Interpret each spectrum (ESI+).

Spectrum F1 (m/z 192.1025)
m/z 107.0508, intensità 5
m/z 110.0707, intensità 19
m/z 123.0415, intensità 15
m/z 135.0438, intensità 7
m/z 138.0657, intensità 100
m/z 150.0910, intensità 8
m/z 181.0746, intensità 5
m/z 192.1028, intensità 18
Best ion formula, uncertain: C11H14NO2+. A better scan would help confirm this. Much of the strong signal is not assigned to this ion. Retention time: 2.6 min.

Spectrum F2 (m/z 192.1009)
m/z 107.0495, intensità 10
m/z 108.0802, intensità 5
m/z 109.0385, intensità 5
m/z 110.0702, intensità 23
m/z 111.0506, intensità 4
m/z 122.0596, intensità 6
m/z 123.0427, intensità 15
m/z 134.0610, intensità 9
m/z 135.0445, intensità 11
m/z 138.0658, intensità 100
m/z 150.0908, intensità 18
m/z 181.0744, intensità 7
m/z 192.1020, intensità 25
The ion is C11H14NO2+. A better scan would help confirm this. Retention time: 2.6 min.

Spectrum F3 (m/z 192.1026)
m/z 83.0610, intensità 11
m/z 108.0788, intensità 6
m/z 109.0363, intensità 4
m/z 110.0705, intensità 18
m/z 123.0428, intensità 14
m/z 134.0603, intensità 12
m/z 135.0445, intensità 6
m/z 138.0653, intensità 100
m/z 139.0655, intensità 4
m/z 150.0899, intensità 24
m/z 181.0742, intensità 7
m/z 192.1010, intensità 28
The ion is C11H14NO2+. A better scan would help confirm this. Much of the strong signal is not assigned to this ion. Retention time: 2.6 min.

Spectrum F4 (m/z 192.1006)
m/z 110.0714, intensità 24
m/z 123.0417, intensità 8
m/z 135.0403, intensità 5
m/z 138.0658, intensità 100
Best ion formula, uncertain: C11H14NO2+. A better scan would help confirm this. Retention time: 2.7 min.

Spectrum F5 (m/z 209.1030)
m/z 83.0608, intensità 11 (C4H7N2+)
m/z 124.0872, intensità 35 (C6H10N3+)
m/z 137.0582, intensità 21
m/z 152.0818, intensità 100 (C7H10N3O+)
m/z 209.1026, intensità 29 (C9H13N4O2+ precursor)
Tentatively 8-methylcaffeine, Cc1nc2c(c(=O)n(C)c(=O)n2C)n1C (C9H12N4O2, [M+H]+). Class: Imidazopyrimidines. Retention time: 3.1 min.
Structure candidates for C9H12N4O2 [M+H]+, most likely first: 8-methylcaffeine, Cc1nc2c(c(=O)n(C)c(=O)n2C)n1C (0.65) | something else (0.35)

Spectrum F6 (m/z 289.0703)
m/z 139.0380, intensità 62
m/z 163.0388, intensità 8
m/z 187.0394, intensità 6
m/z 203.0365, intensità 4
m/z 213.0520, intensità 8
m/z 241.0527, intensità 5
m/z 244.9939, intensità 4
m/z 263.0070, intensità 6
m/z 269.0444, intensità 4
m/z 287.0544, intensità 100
C15H13O6+; most likely C15H12O6 as [M+H]+. No structure assigned. Retention time: 3.4 min.

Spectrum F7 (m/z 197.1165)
m/z 79.0542, intensità 14 (C6H7+)
m/z 83.0608, intensità 6
m/z 91.0544, intensità 35 (C7H7+)
m/z 92.0589, intensità 6
m/z 93.0694, intensità 16 (C7H9+)
m/z 95.0508, intensità 11
m/z 105.0696, intensità 77 (C8H9+)
m/z 106.0723, intensità 6
m/z 107.0854, intensità 40 (C8H11+)
m/z 109.0402, intensità 6
m/z 110.0705, intensità 28
m/z 117.0707, intensità 10
m/z 118.0756, intensità 10
m/z 119.0845, intensità 15 (C9H11+)
m/z 123.0424, intensità 24
m/z 123.1172, intensità 6 (C9H15+)
m/z 131.0858, intensità 12 (C10H11+)
m/z 133.1007, intensità 87 (C10H13+)
m/z 134.1064, intensità 9
m/z 135.0770, intensità 8
m/z 135.1168, intensità 13 (C10H15+)
m/z 138.0651, intensità 100
m/z 139.0681, intensità 14
m/z 146.0728, intensità 6
m/z 161.0944, intensità 23 (C11H13O+)
m/z 179.1068, intensità 23 (C11H15O2+)
m/z 182.0834, intensità 21
m/z 195.0878, intensità 29
The ion is C11H17O3+. Retention time: 3.7 min.

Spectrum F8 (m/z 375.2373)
m/z 95.0854, intensità 4 (C7H11+)
m/z 97.1015, intensità 5 (C7H13+)
m/z 99.0800, intensità 7 (C6H11O+)
m/z 107.0848, intensità 8 (C8H11+)
m/z 109.0998, intensità 7 (C8H13+)
m/z 111.0783, intensità 4
m/z 121.1004, intensità 21 (C9H13+)
m/z 122.1025, intensità 4
m/z 135.1154, intensità 10 (C10H15+)
m/z 137.1320, intensità 11 (C10H17+)
m/z 177.1636, intensità 100 (C13H21+)
m/z 178.1627, intensità 8
m/z 195.1737, intensità 15 (C13H23O+)
m/z 213.1862, intensità 7
Tentatively Tsangane L 3-glucoside, CC1=C(CCC(C)O)C(C)(C)CC(OC2OC(CO)C(O)C(O)C2O)C1 or a related isomer (C19H34O7, [M+H]+). Retention time: 3.9 min.
Structure candidates for C19H34O7 [M+H]+, most likely first: Tsangane L 3-glucoside, CC1=C(CCC(C)O)C(C)(C)CC(OC2OC(CO)C(O)C(O)C2O)C1 (0.34) | CC1=C(CCC(C)OC2OC(CO)C(O)C(O)C2O)C(C)(C)CC(O)C1 (0.12) | something else (0.54)

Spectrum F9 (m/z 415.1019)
m/z 121.0315, intensità 4
m/z 165.0180, intensità 7 (C8H5O4+)
m/z 181.0490, intensità 4 (C9H9O4+)
m/z 191.0306, intensità 3
m/z 193.0508, intensità 4
m/z 219.0280, intensità 6 (C11H7O5+)
m/z 231.0278, intensità 4 (C12H7O5+)
m/z 233.0789, intensità 5 (C13H13O4+)
m/z 235.0599, intensità 4 (C12H11O5+)
m/z 243.0268, intensità 3 (C13H7O5+)
m/z 261.0358, intensità 6
m/z 271.0651, intensità 4
m/z 279.0500, intensità 4 (C13H11O7+)
m/z 283.0590, intensità 13 (C16H11O5+)
m/z 284.0731, intensità 3
m/z 285.0724, intensità 7
m/z 295.0624, intensità 8
m/z 297.0762, intensità 31 (C17H13O5+)
m/z 299.0575, intensità 12
m/z 308.0704, intensità 3
m/z 309.0801, intensità 6
m/z 337.0699, intensità 23 (C19H13O6+)
m/z 338.0702, intensità 5
m/z 351.0838, intensità 4 (C20H15O6+)
m/z 355.0801, intensità 4 (C19H15O7+)
m/z 369.0920, intensità 4
m/z 379.0844, intensità 5
m/z 415.1016, intensità 100 (C21H19O9+ precursor)
C21H19O9+; most likely C21H18O9 as [M+H]+. No structure assigned. Retention time: 4.2 min.

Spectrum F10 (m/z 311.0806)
m/z 92.0494, intensità 6 (C6H6N+ from *c1ccc(N)cc1)
m/z 108.0439, intensità 32 (C6H6NO+)
m/z 141.0522, intensità 6
m/z 154.0611, intensità 10 (C6H8N3O2+ from *Nc1cc(OC)nc(OC)n1)
m/z 155.0684, intensità 7
m/z 156.0104, intensità 38 (C6H6NO2S+ from *S(=O)(=O)c1ccc(N)cc1)
m/z 156.0759, intensità 100 (C6H10N3O2+ from *Nc1cc(OC)nc(OC)n1)
m/z 157.0788, intensità 6
m/z 173.0576, intensità 7
m/z 218.0223, intensità 10 (C6H8N3O4S+ from *S(=O)(=O)Nc1cc(OC)nc(OC)n1)
m/z 230.0794, intensità 5
m/z 245.1030, intensità 11 (C12H13N4O2+)
m/z 311.0804, intensità 23 (C12H15N4O4S+ precursor)
Likely Sulfadimethoxine, COc1cc(NS(=O)(=O)c2ccc(N)cc2)nc(OC)n1 (C12H14N4O4S, [M+H]+). Class: Benzene and substituted derivatives. Retention time: 4.3 min.
Structure candidates for C12H14N4O4S [M+H]+, most likely first: Sulfadimethoxine, COc1cc(NS(=O)(=O)c2ccc(N)cc2)nc(OC)n1 (0.79) | sulphamoprine, COc1cc(OC)nc(NS(=O)(=O)c2ccc(N)cc2)n1 (0.09) | Sulfadoxine, COc1ncnc(NS(=O)(=O)c2ccc(N)cc2)c1OC (0.05) | something else (0.07)

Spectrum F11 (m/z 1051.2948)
m/z 85.0297, intensità 4
m/z 115.0396, intensità 4 (C5H7O3+)
m/z 127.0392, intensità 4 (C6H7O3+)
m/z 129.0543, intensità 5 (C6H9O3+)
m/z 133.0506, intensità 4
m/z 145.0482, intensità 9 (C6H9O4+)
m/z 147.0435, intensità 100 (C9H7O2+)
m/z 148.0475, intensità 11
m/z 165.0563, intensità 10
m/z 279.0843, intensità 4 (C14H15O6+)
m/z 291.0843, intensità 14 (C15H15O6+)
m/z 303.0504, intensità 67 (C15H11O7+)
m/z 304.0548, intensità 13
m/z 309.0968, intensità 72 (C15H17O7+)
m/z 310.0992, intensità 16
m/z 441.1382, intensità 5 (C20H25O11+)
C47H55O27+; most likely C47H54O27 as [M+H]+. No structure assigned. Retention time: 4.4 min.
Structure candidates for C47H54O27 [M+H]+, most likely first: Camelliquercetiside A, CC1OC(OCC2OC(Oc3c(-c4ccc(O)c(O)c4)oc4cc(O)cc(O)c4c3=O)C(OC(=O)C=Cc3ccc(O)cc3)C(OC3OCC(O)C(O)C3O)C2O)C(O)C(OC2OC(CO)C(O)C(O)C2O)C1O (0.11) | something else (0.89)

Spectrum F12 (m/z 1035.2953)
m/z 85.0288, intensità 6 (C4H5O2+)
m/z 129.0570, intensità 7
m/z 133.0461, intensità 5
m/z 139.0368, intensità 5
m/z 145.0504, intensità 17
m/z 147.0428, intensità 100 (C9H7O2+)
m/z 163.0579, intensità 5
m/z 165.0531, intensità 11 (C9H9O3+)
m/z 287.0543, intensità 51 (C15H11O6+)
m/z 288.0560, intensità 10
m/z 291.0841, intensità 11 (C15H15O6+)
m/z 303.0487, intensità 11 (C15H11O7+)
m/z 309.0958, intensità 52 (C15H17O7+)
m/z 310.1063, intensità 7
Tentatively CC1OC(OCC2OC(Oc3c(-c4ccc(O)cc4)oc4cc(O)cc(O)c4c3=O)C(OC(=O)C=Cc3ccc(O)cc3)C(OC3OCC(O)C(O)C3O)C2O)C(O)C(OC2OC(CO)C(O)C(O)C2O)C1O or a related isomer (C47H54O26, [M+H]+). Retention time: 4.5 min.
Structure candidates for C47H54O26 [M+H]+, most likely first: CC1OC(OCC2OC(Oc3c(-c4ccc(O)cc4)oc4cc(O)cc(O)c4c3=O)C(OC(=O)C=Cc3ccc(O)cc3)C(OC3OCC(O)C(O)C3O)C2O)C(O)C(OC2OC(CO)C(O)C(O)C2O)C1O (0.40) | CC1OC(OCC2OC(Oc3c(-c4ccc(O)cc4)oc4cc(O)cc(O)c4c3=O)C(OC(=O)C=Cc3ccc(O)cc3)C(OC3OC(CO)C(O)C(O)C3O)C2O)C(O)C(OC2OCC(O)C(O)C2O)C1O (in silico) (0.04) | something else (0.56)

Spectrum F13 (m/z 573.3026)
m/z 98.9837, intensità 7 (H4O4P+)
m/z 155.0091, intensità 10 (C3H8O5P+)
m/z 239.2352, intensità 5 (C16H31O+)
m/z 313.2731, intensità 100 (C19H37O3+)
m/z 314.2773, intensità 24
m/z 513.3571, intensità 10
m/z 535.3408, intensità 12
m/z 571.3123, intensità 6
m/z 571.3630, intensità 5
m/z 573.3065, intensità 7 (C25H50O12P+ precursor)
Probably LPI 16:0, C25H49O12P, as [M+H]+. Retention time: 6.7 min.

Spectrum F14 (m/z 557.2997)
m/z 83.0863, intensità 5 (C6H11+)
m/z 85.1010, intensità 7 (C6H13+)
m/z 95.0862, intensità 11 (C7H11+)
m/z 97.1016, intensità 6 (C7H13+)
m/z 109.1002, intensità 22 (C8H13+)
m/z 123.1159, intensità 6 (C9H15+)
m/z 190.9994, intensità 5 (C6H7O5S+)
m/z 221.2237, intensità 8
m/z 239.2366, intensità 67 (C16H31O+)
m/z 240.2416, intensità 15
m/z 257.2464, intensità 14 (C16H33O2+)
m/z 275.2571, intensità 5 (C16H35O3+)
m/z 313.2731, intensità 100 (C19H37O3+)
m/z 314.2768, intensità 29
m/z 555.3058, intensità 6
m/z 555.3632, intensità 6
m/z 557.3032, intensità 7 (C25H49O11S+ precursor)
Tentatively the lipid SQMG 16:0 (C25H48O11S, [M+H]+). Retention time: 6.9 min.

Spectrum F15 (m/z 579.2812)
m/z 230.9916, intensità 7
m/z 249.0014, intensità 6
m/z 341.0492, intensità 15 (C9H18NaO10S+)
m/z 353.2668, intensità 100
m/z 354.2687, intensità 14
m/z 577.3324, intensità 12
m/z 579.2756, intensità 20 (C25H48NaO11S+ precursor)
Probably SQMG 16:0, C25H48O11S, as [M+Na]+. Retention time: 6.9 min.

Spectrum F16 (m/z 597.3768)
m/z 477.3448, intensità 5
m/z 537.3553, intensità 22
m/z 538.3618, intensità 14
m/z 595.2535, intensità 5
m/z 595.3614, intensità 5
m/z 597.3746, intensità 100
Best ion formula, uncertain: C34H54NaO7+. Retention time: 6.9 min.
Structure candidates for C34H54O7 [M+Na]+, most likely first: leucopaxillone A, CC(=O)OC(CC(OC(C)=O)C(C)(C)O)C(C)C1CCC2(C)C3CC=C4C(CCC(=O)C4(C)C)C3(C)CCC12CO (0.36) | CC(=O)OC1CC2C(C)(C)C(OC(C)=O)CCC23CC32CCC3(C)C(C4(C)CCC(C(C)(C)O)O4)C(O)CC3(C)C12 (0.03) | something else (0.61)

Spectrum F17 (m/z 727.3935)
m/z 125.0961, intensità 27 (C8H13O+)
m/z 153.0922, intensità 4
m/z 171.1001, intensità 14 (C9H15O3+)
m/z 189.1110, intensità 32 (C9H17O4+)
m/z 227.1266, intensità 88 (C12H19O4+)
m/z 228.1299, intensità 16
m/z 239.2371, intensità 11 (C16H31O+)
m/z 245.1376, intensità 100 (C12H21O5+)
m/z 246.1431, intensità 15
m/z 257.2506, intensità 6
m/z 313.2734, intensità 87 (C19H37O3+)
m/z 314.2753, intensità 25
m/z 453.1430, intensità 11 (C18H29O11S+)
m/z 471.1563, intensità 6
m/z 472.1552, intensità 4
m/z 483.3659, intensità 47
m/z 484.3713, intensità 16
m/z 539.2897, intensità 5 (C25H47O10S+)
Tentatively the lipid SQDG 25:1;O2 (C34H62O14S, [M+H]+). Retention time: 7.4 min.

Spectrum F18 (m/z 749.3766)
m/z 211.0946, intensità 7
m/z 285.1307, intensità 7
m/z 353.2640, intensità 7 (C19H38NaO4+)
m/z 523.3616, intensità 100
m/z 524.3635, intensità 36
m/z 525.3666, intensità 5
m/z 749.3777, intensità 14 (C34H62NaO14S+ precursor)
Tentatively the lipid SQDG 25:1;O2 (C34H62O14S, [M+Na]+). Another ion of the same compound would help confirm this. Retention time: 7.5 min.

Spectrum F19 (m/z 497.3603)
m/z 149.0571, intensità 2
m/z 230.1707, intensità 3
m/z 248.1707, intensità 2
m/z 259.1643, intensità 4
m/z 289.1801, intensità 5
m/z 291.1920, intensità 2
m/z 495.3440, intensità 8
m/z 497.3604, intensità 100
Best ion formula, uncertain: C30H50NaO4+. Retention time: 8.0 min.

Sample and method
Source given for the study: food metagenome
Acquired on: maXis
Study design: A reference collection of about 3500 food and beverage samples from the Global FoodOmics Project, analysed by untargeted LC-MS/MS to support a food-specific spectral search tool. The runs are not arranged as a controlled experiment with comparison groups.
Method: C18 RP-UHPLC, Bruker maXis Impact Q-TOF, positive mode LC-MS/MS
Extract: ethanol
Material: food and beverage
Study: Global Foodomics dataset 3500
Tags: food
